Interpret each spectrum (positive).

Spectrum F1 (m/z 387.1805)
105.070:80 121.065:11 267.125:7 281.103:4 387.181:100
Likely formula C22H26O6 ([M+H]+, ion C22H27O6+). Confidence 0.89. RT 0.6 min.
Candidates for C22H26O6 [M+H]+, with the chance of each: Cc1ccc(C2OC3COC(c4ccc(C)cc4)OC3C(C(O)CO)O2)cc1 (51%) | Cc1ccc(C2OCC(C3OC(c4ccc(C)cc4)OC3C(O)CO)O2)cc1 (5%) | Cc1ccc(C2OCC(C(O)C(O)C3COC(c4ccc(C)cc4)O3)O2)cc1 (4%) | other (40%)
Peaks: 105.070: C8H9+ | 121.065: C8H9O+ | 281.103: C14H17O6+ (C8H10 lost) | 387.181: C22H27O6+ precursor

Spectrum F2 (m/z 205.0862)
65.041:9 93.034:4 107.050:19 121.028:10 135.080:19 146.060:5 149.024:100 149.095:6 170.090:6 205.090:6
Best ion formula, uncertain: C12H13O3+. Confidence 0.56. RT 1.0 min.
Peaks: 93.034: C6H5O+ (C6H8O2 lost) | 107.050: C7H7O+ (C5H6O2 lost) | 121.028: C7H5O2+ (C5H8O lost) | 135.080: C9H11O+ (C3H2O2 lost) | 149.024: C8H5O3+ (C4H8 lost) | 149.095: C10H13O+ (C2O2 lost)

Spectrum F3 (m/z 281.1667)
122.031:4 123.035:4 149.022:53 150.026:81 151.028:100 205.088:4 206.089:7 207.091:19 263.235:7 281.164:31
Best ion formula, uncertain: C16H23O4+. What was isolated is the M+2 isotope of that ion. RT 1.2 min.

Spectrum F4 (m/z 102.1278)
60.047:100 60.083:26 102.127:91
Best ion formula, uncertain: C6H16N+. RT 1.3 min.

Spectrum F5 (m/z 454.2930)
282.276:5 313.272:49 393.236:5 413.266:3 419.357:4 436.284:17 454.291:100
Tentatively the lipid LPE 16:0 (C21H44NO7P, [M+H]+). Confidence 0.60. RT 1.8 min.
Peaks: 313.272: C19H37O3+ (C2H8NO4P lost) | 413.266: C19H42O7P+ (C2H3N lost) | 436.284: C21H43NO6P+ (H2O lost) | 454.291: C21H45NO7P+ precursor

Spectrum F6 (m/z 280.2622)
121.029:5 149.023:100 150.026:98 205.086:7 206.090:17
Best ion formula, uncertain: C18H34NO+. Another ion of the same compound would help confirm this. Much of the strong signal is not assigned to this ion. RT 1.8 min.

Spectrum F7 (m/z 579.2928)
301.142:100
Best ion formula, uncertain: C32H44NaO8+. Confidence 0.82. RT 2.6 min.

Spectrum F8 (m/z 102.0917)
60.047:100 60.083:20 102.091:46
Best ion formula, uncertain: C5H12NO+. RT 2.7 min.

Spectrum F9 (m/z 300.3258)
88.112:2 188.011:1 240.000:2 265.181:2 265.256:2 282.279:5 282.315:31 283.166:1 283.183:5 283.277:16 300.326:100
Likely formula C19H41NO ([M+H]+, ion C19H42NO+). Confidence 0.83. RT 2.8 min.
Candidates for C19H41NO [M+H]+, with the chance of each: CCCCCCCCCCCCCCCC(O)CN(C)C (in silico) (5%) | 1-aminononadecan-2-ol, CCCCCCCCCCCCCCCCCC(O)CN (4%) | 18-(methylamino)octadecan-7-ol, CCCCCCC(O)CCCCCCCCCCCNC (4%) | other (87%)
Peaks: 88.112: C5H14N+ | 282.315: C19H40N+ (H2O lost) | 300.326: C19H42NO+ precursor

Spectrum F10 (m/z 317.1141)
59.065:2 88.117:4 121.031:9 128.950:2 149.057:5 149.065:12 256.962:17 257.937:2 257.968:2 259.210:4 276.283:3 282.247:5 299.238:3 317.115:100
Best ion formula, uncertain: C16H22KO4+. Another ion of the same compound would help confirm this. RT 2.8 min.

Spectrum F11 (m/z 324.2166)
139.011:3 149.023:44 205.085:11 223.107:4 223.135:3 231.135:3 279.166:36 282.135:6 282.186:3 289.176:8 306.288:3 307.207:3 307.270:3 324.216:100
Best ion formula, uncertain: C18H30NO4+. This scan alone may not settle the call. RT 2.8 min.

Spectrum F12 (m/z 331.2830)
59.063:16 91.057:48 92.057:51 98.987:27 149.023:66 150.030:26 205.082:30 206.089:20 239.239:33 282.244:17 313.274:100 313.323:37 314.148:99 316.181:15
Tentatively the lipid MG 16:0 (C19H38O4, [M+H]+). RT 2.8 min.

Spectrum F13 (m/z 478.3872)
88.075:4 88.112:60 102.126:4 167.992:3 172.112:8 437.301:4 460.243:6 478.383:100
Small ions: 172.112 C12H14N+, 88.112 C5H14N+, 88.075 C4H10NO+. Formula candidates: C29H52NO4+ (54% of fragment height). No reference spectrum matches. RT 2.8 min.

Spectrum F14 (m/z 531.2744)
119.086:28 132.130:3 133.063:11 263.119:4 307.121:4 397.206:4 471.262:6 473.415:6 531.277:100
Best ion formula, uncertain: C33H39O6+. Another ion of the same compound would help confirm this. RT 2.8 min.

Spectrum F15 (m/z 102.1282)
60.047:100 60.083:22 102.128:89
Best ion formula, uncertain: C6H16N+. RT 2.9 min.

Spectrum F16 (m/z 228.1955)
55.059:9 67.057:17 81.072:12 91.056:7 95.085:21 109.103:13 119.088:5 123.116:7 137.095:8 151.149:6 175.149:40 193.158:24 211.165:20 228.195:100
Composition C13H26NO2+; not identified further. This scan alone may not settle the call. RT 3.0 min.

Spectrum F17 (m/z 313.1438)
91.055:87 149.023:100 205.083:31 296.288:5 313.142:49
[M+H]+ of C19H20O4; probably Benzyl butyl phthalate, CCCCOC(=O)c1ccccc1C(=O)OCc1ccccc1 or a near isomer. This scan alone may not settle the call. Confidence 0.82. RT 3.0 min.
Candidates for C19H20O4 [M+H]+, with the chance of each: Benzyl butyl phthalate, CCCCOC(=O)c1ccccc1C(=O)OCc1ccccc1 (82%) | other (18%)
Peaks: 91.055: C7H7+ | 149.023: C8H5O3+ (C11H16O lost) | 313.142: C19H21O4+ precursor

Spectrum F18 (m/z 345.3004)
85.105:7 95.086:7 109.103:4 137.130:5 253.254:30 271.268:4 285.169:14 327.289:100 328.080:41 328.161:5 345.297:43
Tentatively the lipid MG 17:0 (C20H40O4, [M+H]+). Confidence 0.53. RT 3.3 min.
Peaks: 95.086: C7H11+ | 253.254: C17H33O+ (C3H8O3 lost) | 327.289: C20H39O3+ (H2O lost) | 345.297: C20H41O4+ precursor

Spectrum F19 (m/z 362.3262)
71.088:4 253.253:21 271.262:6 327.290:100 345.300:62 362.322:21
Probably MG 17:0, C20H40O4, as [M+NH4]+. Confidence 0.83. RT 3.3 min.
Peaks: 253.253: C17H33O+ (C3H11NO3 lost) | 271.262: C17H35O2+ (C3H9NO2 lost) | 327.290: C20H39O3+ (H2O + NH3 lost) | 345.300: C20H41O4+ (NH3 lost)

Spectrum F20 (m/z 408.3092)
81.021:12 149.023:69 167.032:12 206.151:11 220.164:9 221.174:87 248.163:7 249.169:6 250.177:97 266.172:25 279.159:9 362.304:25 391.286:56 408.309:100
Composition C24H42NO4+; not identified further. Class: Benzene and substituted derivatives. This scan alone may not settle the call. Confidence 0.96. RT 3.3 min.
Peaks: 149.023: C8H5O3+ | 221.174: C11H25O4+ (C13H17N lost) | 248.163: C15H22NO2+ (C9H20O2 lost) | 279.159: C16H23O4+ (C8H19N lost) | 362.304: C23H40NO2+ (CH2O2 lost) | 391.286: C24H39O4+ (NH3 lost) | 408.309: C24H42NO4+ precursor

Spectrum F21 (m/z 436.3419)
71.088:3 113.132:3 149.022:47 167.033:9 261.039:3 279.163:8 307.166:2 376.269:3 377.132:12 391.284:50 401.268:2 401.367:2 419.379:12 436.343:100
Best ion formula, uncertain: C26H46NO4+. This scan alone may not settle the call. Confidence 0.70. RT 3.3 min.
Candidates for C26H42O4 [M+NH4]+, with the chance of each: Dinonyl phthalate, CCCCCCCCCOC(=O)c1ccccc1C(=O)OCCCCCCCCC (8%) | Octyl decyl phthalate, CCCCCCCCCCOC(=O)c1ccccc1C(=O)OCCCCCCCC (4%) | 2-octadecoxycarbonylbenzoic acid, CCCCCCCCCCCCCCCCCCOC(=O)c1ccccc1C(=O)O (3%) | other (85%)
Peaks: 113.132: C8H17+ | 149.022: C8H5O3+ | 167.033: C8H7O4+ | 391.284: C24H39O4+ (C2H7N lost) | 436.343: C26H46NO4+ precursor

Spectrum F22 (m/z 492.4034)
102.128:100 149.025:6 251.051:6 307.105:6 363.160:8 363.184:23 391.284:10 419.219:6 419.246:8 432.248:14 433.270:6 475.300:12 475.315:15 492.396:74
Best ion formula, uncertain: C30H54NO4+. This scan alone may not settle the call. Confidence 0.80. RT 3.3 min.
Peaks: 391.284: C24H39O4+ (C6H15N lost)

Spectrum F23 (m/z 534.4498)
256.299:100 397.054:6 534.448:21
Formula candidates: C33H60NO4+ (46% of fragment height). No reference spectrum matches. RT 3.3 min.

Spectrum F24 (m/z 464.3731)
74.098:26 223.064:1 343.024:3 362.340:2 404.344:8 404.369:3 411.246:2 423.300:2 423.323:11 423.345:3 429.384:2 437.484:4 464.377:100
Best ion formula, uncertain: C28H50NO4+. This scan alone may not settle the call. Confidence 0.73. RT 3.7 min.
Peaks: 74.098: C4H12N+ | 362.340: C24H44NO+ (C4H6O3 lost) | 423.345: C26H47O4+ (C2H3N lost) | 464.377: C28H50NO4+ precursor

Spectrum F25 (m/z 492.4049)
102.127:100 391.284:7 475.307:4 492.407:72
Best ion formula, uncertain: C30H54NO4+. This scan alone may not settle the call. Confidence 0.80. RT 3.8 min.
Peaks: 391.284: C24H39O4+ (C6H15N lost) | 492.407: C30H54NO4+ precursor

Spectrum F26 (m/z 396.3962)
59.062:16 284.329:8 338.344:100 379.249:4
Formula candidates: C24H50N3O+ (58% of fragment height). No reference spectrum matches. RT 4.2 min.

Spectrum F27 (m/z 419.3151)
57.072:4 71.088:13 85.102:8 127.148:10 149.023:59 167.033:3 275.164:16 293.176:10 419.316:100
[M+H]+ of C26H42O4; probably Diisononyl phthalate, CC(C)CCCCCCOC(=O)c1ccccc1C(=O)OCCCCCCC(C)C or a near isomer. Class: Benzene and substituted derivatives. Confidence 0.76. RT 4.7 min.
Candidates for C26H42O4 [M+H]+, with the chance of each: Diisononyl phthalate, CC(C)CCCCCCOC(=O)c1ccccc1C(=O)OCCCCCCC(C)C (76%) | Bis(3,5,5-trimethylhexyl) phthalate, CC(CCOC(=O)c1ccccc1C(=O)OCCC(C)CC(C)(C)C)CC(C)(C)C (8%) | other (16%)
Peaks: 85.102: C6H13+ | 127.148: C9H19+ | 149.023: C8H5O3+ | 167.033: C8H7O4+ | 275.164: C17H23O3+ (C9H20O lost) | 293.176: C17H25O4+ (C9H18 lost) | 419.316: C26H43O4+ precursor

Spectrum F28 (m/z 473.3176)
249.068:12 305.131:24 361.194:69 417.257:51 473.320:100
Best ion formula, uncertain: C29H46O3P+. Class: Benzene and substituted derivatives. Confidence 0.72. RT 4.8 min.
Candidates for C29H45O3P [M+H]+, with the chance of each: CC(C)(C)c1ccc(OP(C)(=O)Oc2ccc(C(C)(C)C)cc2C(C)(C)C)c(C(C)(C)C)c1 (30%) | bis(2,4-ditert-butylphenyl) methyl phosphite, COP(Oc1ccc(C(C)(C)C)cc1C(C)(C)C)Oc1ccc(C(C)(C)C)cc1C(C)(C)C (11%) | Cc1cc(C(C)(C)C)c(OP(O)Oc2ccc(C(C)(C)C)cc2C(C)(C)C)c(C(C)(C)C)c1 (4%) | Cc1cc(C(C)(C)C)cc(C(C)(C)C)c1OP(O)Oc1ccc(C(C)(C)C)cc1C(C)(C)C (3%) | other (52%)
Peaks: 305.131: C17H22O3P+ (C12H24 lost) | 361.194: C21H30O3P+ (C8H16 lost) | 417.257: C25H38O3P+ (C4H8 lost) | 473.320: C29H46O3P+ precursor

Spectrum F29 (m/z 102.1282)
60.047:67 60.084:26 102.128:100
Best ion formula, uncertain: C6H16N+. RT 4.8 min.

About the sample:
Sample origin: Mus musculus
This injection: time: 24 weeks of age; treatment: high-fat diet; strain: C57BL/6; material: dorsal root ganglia
Project: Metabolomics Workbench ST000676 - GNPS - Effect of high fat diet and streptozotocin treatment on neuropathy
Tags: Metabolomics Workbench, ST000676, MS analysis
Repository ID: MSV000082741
